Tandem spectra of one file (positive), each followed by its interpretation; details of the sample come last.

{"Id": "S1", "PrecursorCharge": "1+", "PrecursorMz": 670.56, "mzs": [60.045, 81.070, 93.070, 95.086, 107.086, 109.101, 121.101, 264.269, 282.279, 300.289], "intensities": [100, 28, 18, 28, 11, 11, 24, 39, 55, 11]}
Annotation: By mass alone: 109.101 C8H13+, 107.086 C8H11+, 95.086 C7H11+, 93.070 C7H9+, 81.070 C6H9+. Observed at 9.9 min.

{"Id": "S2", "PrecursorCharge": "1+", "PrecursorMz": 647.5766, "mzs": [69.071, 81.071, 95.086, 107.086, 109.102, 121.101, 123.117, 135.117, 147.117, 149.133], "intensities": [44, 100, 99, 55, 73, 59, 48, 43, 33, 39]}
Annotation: By mass alone: 149.133 C11H17+, 147.117 C11H15+, 123.117 C9H15+, 109.102 C8H13+, 107.086 C8H11+, 95.086 C7H11+. Observed at 9.9 min.

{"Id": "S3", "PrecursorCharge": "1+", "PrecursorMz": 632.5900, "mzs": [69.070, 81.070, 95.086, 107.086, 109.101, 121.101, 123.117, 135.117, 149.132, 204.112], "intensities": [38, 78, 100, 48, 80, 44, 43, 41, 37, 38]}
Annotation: By mass alone: 149.132 C11H17+, 123.117 C9H15+, 109.101 C8H13+, 107.086 C8H11+, 95.086 C7H11+, 81.070 C6H9+. Observed at 10.1 min.

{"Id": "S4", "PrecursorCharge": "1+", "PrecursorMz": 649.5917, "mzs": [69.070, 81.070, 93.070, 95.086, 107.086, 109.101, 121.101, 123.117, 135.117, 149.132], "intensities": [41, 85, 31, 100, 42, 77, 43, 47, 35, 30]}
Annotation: By mass alone: 149.132 C11H17+, 123.117 C9H15+, 109.101 C8H13+, 107.086 C8H11+, 95.086 C7H11+, 93.070 C7H9+, 81.070 C6H9+. Observed at 10.1 min.

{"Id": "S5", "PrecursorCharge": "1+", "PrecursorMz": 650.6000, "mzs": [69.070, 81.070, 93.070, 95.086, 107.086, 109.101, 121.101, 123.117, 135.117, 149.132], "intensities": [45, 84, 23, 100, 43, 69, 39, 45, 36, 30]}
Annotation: By mass alone: 149.132 C11H17+, 123.117 C9H15+, 109.101 C8H13+, 107.086 C8H11+, 95.086 C7H11+, 93.070 C7H9+, 81.070 C6H9+, 69.070 C5H9+. Observed at 10.2 min.

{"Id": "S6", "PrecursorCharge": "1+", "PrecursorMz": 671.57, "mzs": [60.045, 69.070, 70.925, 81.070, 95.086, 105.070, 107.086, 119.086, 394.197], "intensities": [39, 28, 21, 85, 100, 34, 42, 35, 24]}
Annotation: By mass alone: 119.086 C9H11+, 107.086 C8H11+, 95.086 C7H11+, 81.070 C6H9+, 69.070 C5H9+. Observed at 10.2 min.

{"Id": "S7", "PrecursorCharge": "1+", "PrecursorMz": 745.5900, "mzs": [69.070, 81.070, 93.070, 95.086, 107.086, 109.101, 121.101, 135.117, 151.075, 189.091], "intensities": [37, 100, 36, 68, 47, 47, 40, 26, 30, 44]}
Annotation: By mass alone: 109.101 C8H13+, 107.086 C8H11+, 95.086 C7H11+, 93.070 C7H9+, 81.070 C6H9+. Observed at 10.4 min.

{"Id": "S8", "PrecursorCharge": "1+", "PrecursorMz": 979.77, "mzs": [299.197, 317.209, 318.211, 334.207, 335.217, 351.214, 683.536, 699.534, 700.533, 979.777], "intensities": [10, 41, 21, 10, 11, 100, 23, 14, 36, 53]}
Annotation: Not annotated. Observed at 10.8 min.

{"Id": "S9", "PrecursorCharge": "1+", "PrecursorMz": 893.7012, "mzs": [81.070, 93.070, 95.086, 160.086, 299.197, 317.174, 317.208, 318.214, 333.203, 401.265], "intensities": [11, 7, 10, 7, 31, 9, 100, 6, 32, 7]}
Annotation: By mass alone: 95.086 C7H11+, 93.070 C7H9+, 81.070 C6H9+. Observed at 11.0 min.

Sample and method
Species: Euphorbiaceae
MS platform: Q-Exactive Plus
Preparation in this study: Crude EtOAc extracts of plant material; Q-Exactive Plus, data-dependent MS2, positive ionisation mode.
This injection: material: plant crude extract; extract: ethyl acetate; setting: New Caledonia; method: Q-Exactive Plus, ddMS2, positive mode
Project: New Caledonian Euphorbiaceae part1
Keywords: euphorbiaceae, new-caledonia
Repository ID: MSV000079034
